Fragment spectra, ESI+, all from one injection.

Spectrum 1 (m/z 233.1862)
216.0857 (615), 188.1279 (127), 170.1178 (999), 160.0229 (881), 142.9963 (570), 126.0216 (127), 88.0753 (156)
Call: Tentative composition C11H25N2O3+. Some main peaks are unassigned, so the spectrum may be mixed. Retention 12.9 min. Energy setting: 30.

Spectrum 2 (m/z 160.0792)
160.0790 (769, C7H14NOS+ precursor), 142.9962 (507), 115.0578 (157, C6H11S+ (CH3NO lost)), 105.0448 (310), 96.0809 (999, C6H10N+ (CH4OS lost)), 95.0492 (874, C6H7O+ (CH7NS lost)), 79.0543 (125, C6H7+ (CH7NOS lost)), 77.0386 (54, C6H5+ (CH9NOS lost)), 72.0810 (206, C4H10N+ (C3H4OS lost)), 69.0700 (326, C5H9+ (C2H5NOS lost)), 67.0545 (264, C5H7+ (C2H7NOS lost)), 65.0058 (238, CH5OS+ (C6H9N lost)), 61.0110 (147, C2H5S+ (C5H9NO lost)), 53.0389 (208, C4H5+ (C3H9NOS lost))
Call: Tentatively 6-methylsulfinylhexanenitrile, C[S+]([O-])CCCCCC#N (C7H13NOS, [M+H]+). (p = 0.52). Retention 12.9 min. Energy setting: 30.
Chance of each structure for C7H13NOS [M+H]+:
- 6-methylsulfinylhexanenitrile, C[S+]([O-])CCCCCC#N 52%
- 6-(methylthio)hexanenitrile oxide, CSCCCCCC#[N+][O-] 7%
- none of these 41%

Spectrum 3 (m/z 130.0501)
130.0500 (198, C5H8NO3+ precursor), 84.0445 (999, C4H6NO+ (CH2O2 lost))
Call: C5H8NO3+; most likely C5H7NO3 as [M+H]+. No structure assigned. (p = 0.75). Retention 12.9 min. Energy setting: 30.
Chance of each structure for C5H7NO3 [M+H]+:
- Pyroglutamic acid, O=C1CCC(C(=O)O)N1 36%
- none of these 64%

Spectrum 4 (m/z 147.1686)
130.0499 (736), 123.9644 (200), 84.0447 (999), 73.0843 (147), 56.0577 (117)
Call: The ion is C7H20N3+. The selected precursor is its M+1 isotope peak. The spectrum may be mixed. Retention 12.9 min. Energy setting: 30.

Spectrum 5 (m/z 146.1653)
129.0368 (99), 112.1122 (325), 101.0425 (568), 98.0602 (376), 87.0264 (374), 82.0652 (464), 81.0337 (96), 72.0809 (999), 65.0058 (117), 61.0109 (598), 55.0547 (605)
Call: Tentatively spermidine, NCCCCNCCCN (C7H19N3, [M+H]+). Some main peaks are unassigned, so the spectrum may be mixed. The spectrum may be mixed. Retention 12.9 min. Energy setting: 30.

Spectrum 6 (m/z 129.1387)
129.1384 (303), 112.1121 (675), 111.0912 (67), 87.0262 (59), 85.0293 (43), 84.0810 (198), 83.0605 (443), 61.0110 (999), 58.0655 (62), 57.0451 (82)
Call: The ion is C7H17N2+. This scan alone may not settle the call. The spectrum may be mixed. Retention 12.9 min. Energy setting: 30.

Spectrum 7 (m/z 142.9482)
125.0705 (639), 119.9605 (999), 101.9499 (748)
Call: Reads as inorganic or metal-containing ion. This scan alone may not settle the call. (p = 0.78) The spectrum may be mixed. Retention 12.8 min. Energy setting: 30.

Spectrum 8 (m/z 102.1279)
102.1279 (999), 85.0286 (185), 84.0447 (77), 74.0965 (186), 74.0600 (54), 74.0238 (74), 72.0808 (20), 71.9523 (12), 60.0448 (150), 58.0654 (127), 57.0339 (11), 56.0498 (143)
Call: Tentatively Triethylamine, CCN(CC)CC (C6H15N, [M+H]+). The spectrum may be mixed. Retention 12.9 min. Energy setting: 30.

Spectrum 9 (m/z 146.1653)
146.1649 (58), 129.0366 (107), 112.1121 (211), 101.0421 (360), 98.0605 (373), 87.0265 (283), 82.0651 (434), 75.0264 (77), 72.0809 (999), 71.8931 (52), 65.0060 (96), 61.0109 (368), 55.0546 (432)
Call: Tentatively spermidine, NCCCCNCCCN (C7H19N3, [M+H]+). Some main peaks are unassigned, so the spectrum may be mixed. The spectrum may be mixed. Retention 12.8 min. Energy setting: 30.

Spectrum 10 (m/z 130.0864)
84.0445 (999, C4H6NO+ (C2H6O lost))
Call: Tentatively Pipecolic acid, O=C(O)C1CCCCN1 (C6H11NO2, [M+H]+). Class: Carboxylic acids and derivatives. (p = 0.64) The spectrum may be mixed. Retention 12.9 min. Energy setting: 30.
Chance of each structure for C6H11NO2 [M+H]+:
- Pipecolic acid, O=C(O)C1CCCCN1 64%
- none of these 36%

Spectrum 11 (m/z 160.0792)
160.0791 (793, C7H14NOS+ precursor), 142.9962 (449), 115.0579 (185, C6H11S+ (CH3NO lost)), 105.0450 (270), 96.0809 (999, C6H10N+ (CH4OS lost)), 95.0493 (781, C6H7O+ (CH7NS lost)), 79.0542 (128, C6H7+ (CH7NOS lost)), 72.0809 (277, C4H10N+ (C3H4OS lost)), 70.0652 (67, C4H8N+ (C3H6OS lost)), 69.0701 (394, C5H9+ (C2H5NOS lost)), 67.0545 (323, C5H7+ (C2H7NOS lost)), 65.0058 (181, CH5OS+ (C6H9N lost)), 61.0110 (129, C2H5S+ (C5H9NO lost)), 53.0390 (176, C4H5+ (C3H9NOS lost))
Call: Tentatively 6-methylsulfinylhexanenitrile, C[S+]([O-])CCCCCC#N (C7H13NOS, [M+H]+). (p = 0.51). Retention 12.8 min. Energy setting: 30.
Chance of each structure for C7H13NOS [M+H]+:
- 6-methylsulfinylhexanenitrile, C[S+]([O-])CCCCCC#N 51%
- 6-(methylthio)hexanenitrile oxide, CSCCCCCC#[N+][O-] 7%
- none of these 42%

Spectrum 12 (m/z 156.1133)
156.1142 (170, C7H14N3O+ precursor), 112.0758 (45), 111.0918 (999, C6H11N2+ (CH3NO lost)), 110.0713 (557, C5H8N3+ (C2H6O lost)), 84.0809 (139, C5H10N+ (C2H4N2O lost)), 83.0855 (86, C6H11+ (CH3N3O lost)), 69.0700 (46, C5H9+ (C2H5N3O lost))
Call: C7H14N3O+; most likely C7H13N3O as [M+H]+. No structure assigned. Class: Carboxylic acids and derivatives. (p = 0.70). Retention 12.9 min. Energy setting: 30.

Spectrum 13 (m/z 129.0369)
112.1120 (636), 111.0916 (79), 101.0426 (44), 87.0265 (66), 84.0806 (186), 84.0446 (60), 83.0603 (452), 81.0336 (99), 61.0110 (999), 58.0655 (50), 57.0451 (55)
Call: By mass alone: 83.0603 C4H7N2+, 81.0336 C5H5O+, 57.0451 C2H5N2+. The spectrum may be mixed. Retention 12.8 min. Energy setting: 30.

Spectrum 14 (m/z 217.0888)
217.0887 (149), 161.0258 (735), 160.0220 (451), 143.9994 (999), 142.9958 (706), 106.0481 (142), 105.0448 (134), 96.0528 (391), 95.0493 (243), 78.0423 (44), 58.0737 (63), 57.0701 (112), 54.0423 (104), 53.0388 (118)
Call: Reads as magnesium adduct ion (MgC4H16N3O4Na+). (p = 0.55). Retention 12.8 min. Energy setting: 30.

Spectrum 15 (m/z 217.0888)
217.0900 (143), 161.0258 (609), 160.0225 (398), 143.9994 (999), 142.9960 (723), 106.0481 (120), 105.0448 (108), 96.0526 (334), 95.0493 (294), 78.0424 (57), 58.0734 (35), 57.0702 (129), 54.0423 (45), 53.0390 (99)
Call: Reads as magnesium adduct ion (MgC4H16N3O4Na+). (p = 0.55). Retention 12.9 min. Energy setting: 30.

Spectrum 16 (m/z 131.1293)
131.1287 (107, C5H15N4+ precursor), 114.1030 (123, C5H12N3+ (NH3 lost)), 94.9234 (63), 85.0478 (565), 84.0444 (76), 72.0808 (999, C4H10N+ (CH5N3 lost)), 60.0561 (256)
Call: Tentatively Agmatine, N=C(N)NCCCCN (C5H14N4, [M+H]+). Class: Organonitrogen compounds. (p = 0.69). Retention 12.9 min. Energy setting: 30.
Chance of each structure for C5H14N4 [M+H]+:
- Agmatine, N=C(N)NCCCCN 69%
- none of these 31%

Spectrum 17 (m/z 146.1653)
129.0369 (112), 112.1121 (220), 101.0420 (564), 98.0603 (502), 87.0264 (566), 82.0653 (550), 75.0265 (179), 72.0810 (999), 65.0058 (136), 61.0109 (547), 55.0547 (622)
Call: Tentatively spermidine, NCCCCNCCCN (C7H19N3, [M+H]+). Some main peaks are unassigned, so the spectrum may be mixed. The spectrum may be mixed. Retention 12.9 min. Energy setting: 30.

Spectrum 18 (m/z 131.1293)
114.1025 (117, C5H12N3+ (NH3 lost)), 85.0477 (400), 72.0809 (999, C4H10N+ (CH5N3 lost)), 60.0559 (256)
Call: Tentatively Agmatine, N=C(N)NCCCCN (C5H14N4, [M+H]+). Class: Organonitrogen compounds. (p = 0.69). Retention 12.9 min. Energy setting: 30.
Chance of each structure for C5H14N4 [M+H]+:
- Agmatine, N=C(N)NCCCCN 69%
- none of these 31%

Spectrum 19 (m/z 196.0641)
196.0644 (999, C6H14NO4S+ precursor), 95.0855 (209), 84.0446 (207, C4H6NO+ (C2H8O3S lost)), 81.0701 (179, C6H9+ (H5NO4S lost))
Call: Tentative composition C6H14NO4S+. This scan alone may not settle the call. (p = 0.87) The spectrum may be mixed. Retention 12.9 min. Energy setting: 30.

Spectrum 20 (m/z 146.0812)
112.1120 (158), 107.0576 (99), 101.0423 (549), 98.0601 (358, C5H8NO+ (CH4O2 lost)), 87.0264 (469), 84.0811 (101, C5H10N+ (CH2O3 lost)), 82.0653 (607, C5H8N+ (CH2O2 + H2O lost)), 81.0339 (155, C5H5O+ (CH7NO2 lost)), 75.0265 (180), 72.0810 (999, C4H10N+ (C2H2O3 lost)), 71.0786 (100), 65.0057 (328), 61.0109 (778), 55.0546 (787, C4H7+ (C2H5NO3 lost))
Call: Tentatively N-Isobutyrylglycine, CC(C)C(=O)NCC(=O)O or a related isomer (C6H11NO3, [M+H]+). (p = 0.64) The spectrum may be mixed. Retention 12.9 min. Energy setting: 30.
Chance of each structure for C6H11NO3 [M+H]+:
- N-Isobutyrylglycine, CC(C)C(=O)NCC(=O)O 26%
- O=C(O)C1CCC(O)CN1 4%
- none of these 70%

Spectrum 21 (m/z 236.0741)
219.0479 (999, C12H11O2S+ (NH3 lost)), 216.7768 (110), 141.0003 (209, C6H5O2S+ (C6H9N lost)), 86.9640 (54), 74.0858 (61)
Call: The ion is C12H14NO2S+. This scan alone may not settle the call. (p = 0.98). Retention 12.9 min. Energy setting: 30.

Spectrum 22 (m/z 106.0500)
106.0497 (53, C3H8NO3+ precursor), 88.0392 (158, C3H6NO2+ (H2O lost)), 82.8949 (32), 70.0289 (37), 64.9273 (80), 60.0447 (999, C2H6NO+ (CH2O2 lost))
Call: Tentatively SERINE, NC(CO)C(=O)O (C3H7NO3, [M+H]+). Class: Carboxylic acids and derivatives. (p = 0.62). Retention 12.9 min. Energy setting: 30.
Chance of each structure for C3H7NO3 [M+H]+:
- SERINE, NC(CO)C(=O)O 62%
- none of these 38%

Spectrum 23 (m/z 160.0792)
160.0790 (751, C7H14NOS+ precursor), 142.9961 (458), 115.0577 (190, C6H11S+ (CH3NO lost)), 105.0449 (282), 96.0809 (999, C6H10N+ (CH4OS lost)), 95.0492 (741, C6H7O+ (CH7NS lost)), 79.0543 (116, C6H7+ (CH7NOS lost)), 77.0388 (84, C6H5+ (CH9NOS lost)), 72.0809 (208, C4H10N+ (C3H4OS lost)), 69.0701 (333, C5H9+ (C2H5NOS lost)), 67.0544 (312, C5H7+ (C2H7NOS lost)), 65.0058 (220, CH5OS+ (C6H9N lost)), 61.0110 (159, C2H5S+ (C5H9NO lost)), 53.0390 (160, C4H5+ (C3H9NOS lost))
Call: Tentatively 6-methylsulfinylhexanenitrile, C[S+]([O-])CCCCCC#N (C7H13NOS, [M+H]+). (p = 0.52). Retention 13.0 min. Energy setting: 30.
Chance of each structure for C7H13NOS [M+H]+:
- 6-methylsulfinylhexanenitrile, C[S+]([O-])CCCCCC#N 52%
- 6-(methylthio)hexanenitrile oxide, CSCCCCCC#[N+][O-] 7%
- none of these 41%

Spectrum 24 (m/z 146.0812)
129.1381 (90), 129.0368 (76), 112.1121 (295), 101.0422 (579), 100.0762 (73, C5H10NO+ (CH2O2 lost)), 98.0599 (299, C5H8NO+ (CH4O2 lost)), 87.0263 (498), 82.0654 (442, C5H8N+ (CH2O2 + H2O lost)), 81.0335 (107, C5H5O+ (CH7NO2 lost)), 75.0265 (69), 72.0809 (999, C4H10N+ (C2H2O3 lost)), 65.0057 (147), 61.0109 (648), 55.0546 (631, C4H7+ (C2H5NO3 lost))
Call: C6H12NO3+; most likely C6H11NO3 as [M+H]+. No structure assigned. Class: Carboxylic acids and derivatives. (p = 0.88) The spectrum may be mixed. Retention 12.9 min. Energy setting: 30.
Chance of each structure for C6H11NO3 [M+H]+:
- 2-formamido-3-methylbutanoic acid, CC(C)C(NC=O)C(=O)O 7%
- 3-amino-4-methyl-2-oxopentanoic acid, CC(C)C(N)C(=O)C(=O)O 5%
- N-Isobutyrylglycine, CC(C)C(=O)NCC(=O)O 4%
- none of these 84%

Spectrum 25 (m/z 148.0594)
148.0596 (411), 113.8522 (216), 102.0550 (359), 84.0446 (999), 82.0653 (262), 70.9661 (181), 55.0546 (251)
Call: Mass differences fit CH2O2 to 102.0550. By mass alone: 102.0550 C4H8NO2+, 84.0446 C4H6NO+, 82.0653 C5H8N+. Often a marker: 84.0446 (glutamate or glutamine fragment); isomers are possible. Retention 12.9 min. Energy setting: 30.

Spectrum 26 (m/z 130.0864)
84.0445 (999, C4H6NO+ (C2H6O lost))
Call: Tentatively Pipecolic acid, O=C(O)C1CCCCN1 (C6H11NO2, [M+H]+). Class: Carboxylic acids and derivatives. (p = 0.65) The spectrum may be mixed. Retention 12.9 min. Energy setting: 30.
Chance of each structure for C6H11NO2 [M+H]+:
- Pipecolic acid, O=C(O)C1CCCCN1 65%
- none of these 35%

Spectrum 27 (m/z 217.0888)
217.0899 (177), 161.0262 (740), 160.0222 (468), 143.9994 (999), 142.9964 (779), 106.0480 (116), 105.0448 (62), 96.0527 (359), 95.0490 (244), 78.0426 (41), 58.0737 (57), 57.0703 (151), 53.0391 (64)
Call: Reads as magnesium adduct ion (MgC4H16N3O4Na+). (p = 0.55). Retention 13.0 min. Energy setting: 30.

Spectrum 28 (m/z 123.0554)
123.0553 (999, C6H7N2O+ precursor), 96.0445 (43, C5H6NO+ (HCN lost)), 80.0495 (114, C5H6N+ (HNCO lost)), 71.9608 (14)
Call: Tentatively Nicotinamide, NC(=O)c1cccnc1 or a related isomer (C6H6N2O, [M+H]+). (p = 0.52). Retention 12.9 min. Energy setting: 30.
Chance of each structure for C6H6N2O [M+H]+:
- Nicotinamide, NC(=O)c1cccnc1 48%
- Isonicotinamide, NC(=O)c1ccncc1 20%
- none of these 32%

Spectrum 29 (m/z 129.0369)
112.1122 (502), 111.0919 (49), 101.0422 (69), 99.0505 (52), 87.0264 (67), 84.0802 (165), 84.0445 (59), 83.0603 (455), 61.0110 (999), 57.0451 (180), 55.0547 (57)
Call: By mass alone: 83.0603 C4H7N2+, 57.0451 C2H5N2+, 55.0547 C4H7+. The spectrum may be mixed. Retention 12.9 min. Energy setting: 30.

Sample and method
Organism or sample type: Arabidopsis thaliana
Mass spectrometer: Thermo Q Exactive HF hybrid Orbitrap
Sample: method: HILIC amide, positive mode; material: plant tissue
Study: Arabidopsis Nit1 knockout metabolomics
